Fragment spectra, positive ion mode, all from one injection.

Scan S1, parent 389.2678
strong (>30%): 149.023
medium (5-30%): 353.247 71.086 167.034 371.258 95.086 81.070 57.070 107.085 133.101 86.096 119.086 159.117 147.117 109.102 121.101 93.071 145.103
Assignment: C24H37O4+; most likely C24H36O4 as [M+H]+. No structure assigned. (p = 0.79). tR 3.2 min.
Peak formulas, by exact mass: 371.258 = C24H35O3+ (loss of H2O); 353.247 = C24H33O2+ (loss of 2 H2O); 167.034 = C8H7O4+; 159.117 = C12H15+; 149.023 = C8H5O3+; 147.117 = C11H15+; 133.101 = C10H13+; 121.101 = C9H13+; 119.086 = C9H11+; 107.085 = C8H11+; 95.086 = C7H11+; 93.071 = C7H9+; 81.070 = C6H9+; 71.086 = C5H11+; 57.070 = C4H9+

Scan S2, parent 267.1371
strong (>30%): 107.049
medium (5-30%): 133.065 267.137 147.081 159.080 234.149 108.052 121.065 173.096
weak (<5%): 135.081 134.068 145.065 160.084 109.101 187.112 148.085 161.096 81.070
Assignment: C18H19O2+; most likely C18H18O2 as [M+H]+. No structure assigned. (p = 0.77). tR 3.2 min.
Peak formulas, by exact mass: 267.137 = C18H19O2+ (precursor); 173.096 = C12H13O+ (loss of C6H6O); 159.080 = C11H11O+ (loss of C7H8O); 147.081 = C10H11O+ (loss of C8H8O); 133.065 = C9H9O+ (loss of C9H10O); 121.065 = C8H9O+ (loss of C10H10O); 107.049 = C7H7O+ (loss of C11H12O)
Ranked candidates for C18H18O2 [M+H]+: 4b,5,6,10b,11,12-hexahydrochrysene-2,8-diol, Oc1ccc2c(c1)CCC1c3ccc(O)cc3CCC21, p=0.08; Oc1ccc2c(c1)CCC1(C2)Cc2ccc(O)cc2C1, p=0.05; Oc1ccc2c(c1)CC1(CC2)Cc2ccc(O)cc2C1, p=0.04; none of these, p=0.83

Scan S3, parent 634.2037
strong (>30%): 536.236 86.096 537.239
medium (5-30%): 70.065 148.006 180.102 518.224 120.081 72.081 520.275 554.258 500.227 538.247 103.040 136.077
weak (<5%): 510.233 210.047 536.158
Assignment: By mass alone: 120.081 C8H10N+, 86.096 C5H12N+, 72.081 C4H10N+, 70.065 C4H8N+. No formula scored well. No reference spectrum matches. tR 3.3 min.

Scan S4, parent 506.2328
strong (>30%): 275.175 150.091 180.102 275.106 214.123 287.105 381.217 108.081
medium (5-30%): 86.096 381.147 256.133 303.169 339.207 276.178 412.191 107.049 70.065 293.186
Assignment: By mass alone: 108.081 C7H10N+, 86.096 C5H12N+, 70.065 C4H8N+. No formula scored well. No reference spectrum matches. tR 3.3 min.

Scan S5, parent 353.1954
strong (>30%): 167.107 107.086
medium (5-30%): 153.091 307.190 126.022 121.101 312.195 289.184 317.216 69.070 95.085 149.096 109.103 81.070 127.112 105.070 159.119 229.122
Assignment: Precursor loses CH2O2 to 307.190. By mass alone: 121.101 C9H13+, 107.086 C8H11+, 105.070 C8H9+, 95.085 C7H11+, 81.070 C6H9+, 69.070 C5H9+. No formula scored well. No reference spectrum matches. tR 3.3 min.

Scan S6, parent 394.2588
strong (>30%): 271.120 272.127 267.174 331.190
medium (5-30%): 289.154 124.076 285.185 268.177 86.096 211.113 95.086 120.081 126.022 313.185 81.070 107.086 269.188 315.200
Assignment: Best ion formula, uncertain: C22H36NO5+. Some main peaks are unassigned, so the spectrum may be mixed. tR 3.3 min.

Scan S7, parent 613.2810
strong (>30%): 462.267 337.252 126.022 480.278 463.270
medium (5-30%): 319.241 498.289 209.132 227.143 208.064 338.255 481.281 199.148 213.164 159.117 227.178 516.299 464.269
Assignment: Tentatively 3-Sulfocholyltaurine, CC(CCC(=O)NCCS(=O)(=O)O)C1CCC2C3C(O)CC4CC(OS(=O)(=O)O)CCC4(C)C3CC(O)C12C or a related isomer (C26H45NO10S2, [M+NH4]+). (p = 0.52). tR 3.3 min.
Peak formulas, by exact mass: 516.299 = C26H46NO7S+ (loss of H3NO3S); 498.289 = C23H48NO6S2+ (loss of C3HNO4); 464.269 = C22H42NO7S+ (loss of C4H7NO3S); 462.267 = C22H40NO9+ (loss of C4H9NOS2); 227.178 = C17H23+; 227.143 = C16H19O+; 213.164 = C16H21+; 208.064 = C7H14NO4S+; 199.148 = C15H19+; 159.117 = C12H15+; 126.022 = C2H8NO3S+
Ranked candidates for C26H45NO10S2 [M+NH4]+: 3-Sulfocholyltaurine, CC(CCC(=O)NCCS(=O)(=O)O)C1CCC2C3C(O)CC4CC(OS(=O)(=O)O)CCC4(C)C3CC(O)C12C, p=0.28; CC(CCC(=O)NCCS(=O)(=O)O)C1CCC2C3C(OS(=O)(=O)O)CC4CC(O)CCC4(C)C3CC(O)C12C, p=0.14; CC(CCC(=O)NCCS(=O)(=O)O)C1CCC2C3C(O)CC4CC(O)CCC4(C)C3CC(OS(=O)(=O)O)C12C (in silico), p=0.03; none of these, p=0.55

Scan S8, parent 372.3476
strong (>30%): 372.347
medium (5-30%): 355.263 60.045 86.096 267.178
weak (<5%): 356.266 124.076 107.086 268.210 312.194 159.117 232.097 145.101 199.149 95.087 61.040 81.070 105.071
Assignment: Best ion formula, uncertain: C22H46NO3+. A better scan would help confirm this. tR 3.3 min.

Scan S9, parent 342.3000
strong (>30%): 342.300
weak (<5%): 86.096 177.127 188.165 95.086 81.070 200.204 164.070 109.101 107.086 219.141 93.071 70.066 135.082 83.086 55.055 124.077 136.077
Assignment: Best ion formula, uncertain: C20H40NO3+. (p = 0.73). tR 3.3 min.
Peak formulas, by exact mass: 342.300 = C20H40NO3+ (precursor); 188.165 = C10H22NO2+ (loss of C10H18O); 177.127 = C12H17O+ (loss of C8H23NO2); 109.101 = C8H13+; 107.086 = C8H11+; 95.086 = C7H11+; 93.071 = C7H9+; 86.096 = C5H12N+; 83.086 = C6H11+; 81.070 = C6H9+; 70.066 = C4H8N+; 55.055 = C4H7+

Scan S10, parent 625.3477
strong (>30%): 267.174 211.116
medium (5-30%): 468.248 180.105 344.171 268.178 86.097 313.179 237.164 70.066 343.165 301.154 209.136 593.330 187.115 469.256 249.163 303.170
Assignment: By mass alone: 86.097 C5H12N+, 70.066 C4H8N+. No formula scored well. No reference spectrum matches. tR 3.4 min.

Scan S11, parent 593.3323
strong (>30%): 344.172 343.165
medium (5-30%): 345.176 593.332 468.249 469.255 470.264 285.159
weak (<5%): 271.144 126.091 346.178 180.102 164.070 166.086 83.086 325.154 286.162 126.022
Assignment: C33H45N4O6+; most likely C33H44N4O6 as [M+H]+. No structure assigned. Class: Tetrapyrroles and derivatives. (p = 0.74). tR 3.4 min.
Peak formulas, by exact mass: 593.332 = C33H45N4O6+ (precursor); 470.264 = C26H36N3O5+ (loss of C7H9NO); 468.249 = C26H34N3O5+ (loss of C7H11NO); 344.172 = C19H24N2O4+•; 343.165 = C19H23N2O4+; 285.159 = C17H21N2O2+
Ranked candidates for C33H44N4O6 [M+H]+: CCC1=C(C)C(Cc2[nH]c(C=C3N=C(CC4NC(=O)C(C)C4CC)C(C)=C3CCC(=O)O)c(CCC(=O)O)c2C)NC1=O (in silico), p=0.16; none of these, p=0.84

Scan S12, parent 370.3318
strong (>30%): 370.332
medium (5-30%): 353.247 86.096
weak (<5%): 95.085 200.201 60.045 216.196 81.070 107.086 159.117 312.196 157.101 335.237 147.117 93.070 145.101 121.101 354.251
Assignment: Best ion formula, uncertain: C22H44NO3+. (p = 0.59). tR 3.4 min.
Peak formulas, by exact mass: 370.332 = C22H44NO3+ (precursor); 216.196 = C12H26NO2+ (loss of C10H18O); 200.201 = C12H26NO+ (loss of C10H18O2); 159.117 = C12H15+; 157.101 = C12H13+; 147.117 = C11H15+; 145.101 = C11H13+; 121.101 = C9H13+; 107.086 = C8H11+; 95.085 = C7H11+; 93.070 = C7H9+; 86.096 = C5H12N+; 81.070 = C6H9+; 60.045 = C2H6NO+

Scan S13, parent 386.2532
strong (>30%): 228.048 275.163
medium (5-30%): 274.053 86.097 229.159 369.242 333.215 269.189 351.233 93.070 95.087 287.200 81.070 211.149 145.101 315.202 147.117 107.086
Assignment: Best ion formula, uncertain: C20H36NO6+. (p = 0.69). tR 3.4 min.
Peak formulas, by exact mass: 287.200 = C19H27O2+ (loss of CH9NO4); 275.163 = C17H23O3+ (loss of C3H13NO3); 269.189 = C19H25O+ (loss of CH11NO5); 211.149 = C16H19+ (loss of C4H17NO6); 147.117 = C11H15+; 145.101 = C11H13+; 107.086 = C8H11+; 95.087 = C7H11+; 93.070 = C7H9+; 81.070 = C6H9+

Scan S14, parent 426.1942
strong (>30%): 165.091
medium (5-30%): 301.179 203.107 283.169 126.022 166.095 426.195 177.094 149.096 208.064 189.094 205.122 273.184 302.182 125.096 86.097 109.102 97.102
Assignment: C21H32NO6S+; most likely C21H31NO6S as [M+H]+. No structure assigned. (p = 0.83). tR 3.4 min.
Peak formulas, by exact mass: 426.195 = C21H32NO6S+ (precursor); 301.179 = C19H25O3+ (loss of C2H7NO3S); 283.169 = C19H23O2+ (loss of C2H9NO4S); 273.184 = C18H25O2+ (loss of C3H7NO4S); 208.064 = C7H14NO4S+; 205.122 = C13H17O2+; 203.107 = C13H15O2+; 189.094 = C9H17O2S+; 177.094 = C8H17O2S+; 165.091 = C10H13O2+; 149.096 = C10H13O+; 126.022 = C2H8NO3S+; 125.096 = C8H13O+; 97.102 = C7H13+; 86.097 = C5H12N+

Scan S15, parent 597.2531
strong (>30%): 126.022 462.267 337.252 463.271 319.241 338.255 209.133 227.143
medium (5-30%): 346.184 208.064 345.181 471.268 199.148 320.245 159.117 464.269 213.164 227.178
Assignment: By mass alone: 159.117 C12H15+. No formula scored well. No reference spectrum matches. tR 3.4 min.

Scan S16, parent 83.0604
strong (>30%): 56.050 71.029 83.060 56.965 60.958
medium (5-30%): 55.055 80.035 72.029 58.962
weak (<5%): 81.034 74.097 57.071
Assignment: Composition C4H7N2+; not identified further. A better scan would help confirm this. Some main peaks are unassigned, so the spectrum may be mixed. tR 3.4 min.

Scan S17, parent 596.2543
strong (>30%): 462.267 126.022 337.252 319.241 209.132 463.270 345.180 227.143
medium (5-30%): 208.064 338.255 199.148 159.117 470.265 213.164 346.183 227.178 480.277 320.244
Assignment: Tentatively 3-Sulfocholyltaurine, CC(CCC(=O)NCCS(=O)(=O)O)C1CCC2C3C(O)CC4CC(OS(=O)(=O)O)CCC4(C)C3CC(O)C12C or a related isomer (C26H45NO10S2, [M+H]+). Class: Steroids and steroid derivatives. (p = 0.52). tR 3.4 min.
Peak formulas, by exact mass: 480.277 = C22H42NO10+ (loss of C4H4S2); 462.267 = C22H40NO9+ (loss of C4H6OS2); 337.252 = C24H33O+; 319.241 = C24H31+; 227.178 = C17H23+; 227.143 = C16H19O+; 213.164 = C16H21+; 209.132 = C16H17+; 208.064 = C7H14NO4S+; 199.148 = C15H19+; 159.117 = C12H15+; 126.022 = C2H8NO3S+
Ranked candidates for C26H45NO10S2 [M+H]+: 3-Sulfocholyltaurine, CC(CCC(=O)NCCS(=O)(=O)O)C1CCC2C3C(O)CC4CC(OS(=O)(=O)O)CCC4(C)C3CC(O)C12C, p=0.40; CC(CCC(=O)NCCS(=O)(=O)O)C1CCC2C3C(OS(=O)(=O)O)CC4CC(O)CCC4(C)C3CC(O)C12C, p=0.13; CC(CCC(=O)NCCS(=O)(=O)O)C1CCC2C3C(OS(=O)(=O)O)C(O)C4CC(O)CCC4(C)C3CCC12C, p=0.06; none of these, p=0.41

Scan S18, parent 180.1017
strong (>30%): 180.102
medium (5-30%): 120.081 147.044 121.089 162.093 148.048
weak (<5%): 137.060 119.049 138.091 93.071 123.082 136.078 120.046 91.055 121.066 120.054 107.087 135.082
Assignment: C10H14NO2+; most likely C10H13NO2 as [M+H]+. No structure assigned. A better scan would help confirm this. (p = 0.72). tR 3.4 min.
Peak formulas, by exact mass: 180.102 = C10H14NO2+ (precursor); 138.091 = C8H12NO+ (loss of C2H2O); 137.060 = C8H9O2+ (loss of C2H5N); 121.089 = C8H11N+•; 120.081 = C8H10N+ (loss of C2H4O2); 119.049 = C8H7O+ (loss of C2H7NO); 107.087 = C8H11+ (loss of C2H3NO2); 93.071 = C7H9+ (loss of C3H5NO2); 91.055 = C7H7+ (loss of C3H7NO2)

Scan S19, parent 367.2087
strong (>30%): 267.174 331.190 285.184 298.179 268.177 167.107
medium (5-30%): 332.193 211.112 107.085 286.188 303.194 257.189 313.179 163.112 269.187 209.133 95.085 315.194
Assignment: Best ion formula, uncertain: C20H31O6+. A better scan would help confirm this. (p = 0.73). tR 3.4 min.
Peak formulas, by exact mass: 331.190 = C20H27O4+ (loss of 2 H2O); 313.179 = C20H25O3+ (loss of 3 H2O); 303.194 = C19H27O3+ (loss of CH2O2 + H2O); 298.179 = C16H26O5+•; 285.184 = C19H25O2+ (loss of CH6O4); 267.174 = C19H23O+ (loss of CH8O5); 257.189 = C18H25O+ (loss of C2H6O5); 167.107 = C10H15O2+; 163.112 = C11H15O+; 107.085 = C8H11+; 95.085 = C7H11+

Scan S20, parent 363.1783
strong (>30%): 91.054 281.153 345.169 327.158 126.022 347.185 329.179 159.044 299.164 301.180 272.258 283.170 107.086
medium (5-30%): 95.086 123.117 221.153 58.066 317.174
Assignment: C20H27O6+; most likely C20H26O6 as [M+H]+. No structure assigned. (p = 0.82). tR 3.4 min.
Peak formulas, by exact mass: 345.169 = C20H25O5+ (loss of H2O); 327.158 = C20H23O4+ (loss of 2 H2O); 317.174 = C19H25O4+ (loss of CH2O2); 301.180 = C19H25O3+ (loss of CH2O3); 299.164 = C19H23O3+ (loss of CH2O2 + H2O); 283.170 = C19H23O2+ (loss of CH4O4); 281.153 = C19H21O2+ (loss of CH6O4); 221.153 = C14H21O2+ (loss of C6H6O4); 159.044 = C10H7O2+; 123.117 = C9H15+; 107.086 = C8H11+; 95.086 = C7H11+; 91.054 = C7H7+
Ranked candidates for C20H26O6 [M+H]+: Nodosin, C=C1C(=O)C23CC1CC(O)C2C12COC(O)C1C(C)(C)CCC2OC3=O, p=0.18; CC1=C(C=O)CCC2C(=C1O)C(=O)OC1CCC(C)(C)C3C(O)OCC123, p=0.04; Enmein, C=C1C(=O)C23CC1CCC2C12COC(O)C1C(C)(C)C(O)CC2OC3=O, p=0.03; none of these, p=0.75

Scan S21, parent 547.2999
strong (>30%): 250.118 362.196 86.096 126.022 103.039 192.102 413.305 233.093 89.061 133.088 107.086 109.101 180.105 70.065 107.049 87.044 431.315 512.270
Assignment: Best ion formula, uncertain: C26H47N2O8S+. A better scan would help confirm this. (p = 0.63). tR 3.4 min.
Peak formulas, by exact mass: 512.270 = C26H42NO7S+ (loss of H2O + NH3); 250.118 = C14H18O4+•; 233.093 = C12H13N2O3+; 192.102 = C11H14NO2+; 180.105 = C7H18NO2S+; 133.088 = C9H11N+•; 126.022 = C2H8NO3S+; 109.101 = C8H13+; 107.086 = C8H11+; 107.049 = C7H7O+; 103.039 = C4H7O3+; 89.061 = C4H9O2+; 87.044 = C4H7O2+; 86.096 = C5H12N+; 70.065 = C4H8N+

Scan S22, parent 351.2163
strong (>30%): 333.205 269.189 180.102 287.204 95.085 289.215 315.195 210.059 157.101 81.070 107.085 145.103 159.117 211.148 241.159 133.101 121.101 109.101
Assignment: Precursor loses H2O to 333.205, 2 H2O to 315.195. By mass alone: 159.117 C12H15+, 157.101 C12H13+, 133.101 C10H13+, 121.101 C9H13+, 109.101 C8H13+, 107.085 C8H11+, 95.085 C7H11+, 81.070 C6H9+. No formula scored well. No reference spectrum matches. tR 3.4 min.

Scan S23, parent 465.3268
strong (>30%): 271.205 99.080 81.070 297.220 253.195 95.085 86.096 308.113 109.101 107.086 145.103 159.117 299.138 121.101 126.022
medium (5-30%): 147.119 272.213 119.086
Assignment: By mass alone: 159.117 C12H15+, 121.101 C9H13+, 119.086 C9H11+, 109.101 C8H13+, 107.086 C8H11+, 95.085 C7H11+, 86.096 C5H12N+, 81.070 C6H9+. No formula scored well. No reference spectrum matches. tR 3.4 min.

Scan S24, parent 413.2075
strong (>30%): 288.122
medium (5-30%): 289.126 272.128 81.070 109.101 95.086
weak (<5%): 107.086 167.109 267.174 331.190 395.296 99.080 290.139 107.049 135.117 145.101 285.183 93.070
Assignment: By mass alone: 109.101 C8H13+, 95.086 C7H11+, 81.070 C6H9+. No formula scored well. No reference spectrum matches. tR 3.5 min.

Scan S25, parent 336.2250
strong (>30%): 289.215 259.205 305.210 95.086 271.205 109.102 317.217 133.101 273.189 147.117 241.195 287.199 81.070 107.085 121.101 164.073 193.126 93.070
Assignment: C20H31O4+; most likely C20H30O4 as [M+H]+. No structure assigned. What was isolated is the M+1 isotope of that ion. (p = 0.77). tR 3.5 min.

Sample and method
Species: Mus musculus
Acquired on: Q-Exactive
Preparation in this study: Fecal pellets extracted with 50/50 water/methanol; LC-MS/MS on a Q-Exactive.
Time: collection 4
Medium: high-fat diet
Material: feces
Cage: 2
Setting: In chamber
Treatment: intermittent hypoxia (IHH)
Genotype: LDLR knockout
Dose: 8 weeks
Latitude and longitude as deposited: 32.84 N, 117.26 W
Extract: 50/50 water/methanol
Study: Mouse Fecal Metabolites
